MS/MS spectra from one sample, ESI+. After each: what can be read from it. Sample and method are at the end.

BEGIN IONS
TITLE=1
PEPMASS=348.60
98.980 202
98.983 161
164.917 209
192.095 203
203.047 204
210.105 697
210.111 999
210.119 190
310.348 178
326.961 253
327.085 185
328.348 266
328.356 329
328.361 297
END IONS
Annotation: No annotation. Retention time: 1006 s.

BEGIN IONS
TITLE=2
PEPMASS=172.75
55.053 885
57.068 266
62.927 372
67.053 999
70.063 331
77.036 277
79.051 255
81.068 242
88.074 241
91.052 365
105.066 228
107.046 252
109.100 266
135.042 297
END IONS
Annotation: No confident match or formula. Retention time: 1006 s.

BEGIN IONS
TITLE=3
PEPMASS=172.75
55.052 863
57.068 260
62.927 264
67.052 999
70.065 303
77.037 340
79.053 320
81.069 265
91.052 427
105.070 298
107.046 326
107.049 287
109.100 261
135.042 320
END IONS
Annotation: Unassigned. Retention time: 1007 s.

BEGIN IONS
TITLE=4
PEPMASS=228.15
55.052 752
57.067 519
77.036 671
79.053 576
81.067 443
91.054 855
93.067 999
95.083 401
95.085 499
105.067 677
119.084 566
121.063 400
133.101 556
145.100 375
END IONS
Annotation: Fragments with one fitting formula: 133.101 C10H13+, 95.085 C7H11+, 91.054 C7H7+. Often a marker: 91.054 (benzyl or tropylium); isomers are possible. Retention time: 1007 s.

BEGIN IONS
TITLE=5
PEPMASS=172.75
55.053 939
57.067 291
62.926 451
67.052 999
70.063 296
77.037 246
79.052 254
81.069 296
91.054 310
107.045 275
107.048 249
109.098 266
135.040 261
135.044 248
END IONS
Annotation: No annotation. Retention time: 1008 s.

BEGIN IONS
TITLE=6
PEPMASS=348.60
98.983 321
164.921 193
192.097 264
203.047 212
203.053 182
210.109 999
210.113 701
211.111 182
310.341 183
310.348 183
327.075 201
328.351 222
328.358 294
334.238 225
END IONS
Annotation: No annotation. Retention time: 1008 s.

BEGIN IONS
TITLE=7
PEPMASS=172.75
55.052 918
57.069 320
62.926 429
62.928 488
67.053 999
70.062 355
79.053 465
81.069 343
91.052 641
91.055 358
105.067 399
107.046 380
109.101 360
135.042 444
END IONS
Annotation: No annotation. Retention time: 1008 s.

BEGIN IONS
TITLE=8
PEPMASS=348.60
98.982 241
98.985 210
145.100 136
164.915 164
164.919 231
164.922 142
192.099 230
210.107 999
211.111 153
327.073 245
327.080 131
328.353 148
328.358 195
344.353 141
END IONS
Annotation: No annotation. Retention time: 1009 s.

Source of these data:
Species named by the depositors: Water
Study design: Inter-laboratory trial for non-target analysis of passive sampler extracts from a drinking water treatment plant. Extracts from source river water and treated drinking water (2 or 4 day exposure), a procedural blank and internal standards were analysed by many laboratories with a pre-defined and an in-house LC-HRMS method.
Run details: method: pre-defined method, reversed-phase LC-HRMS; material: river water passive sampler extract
Keywords: Network
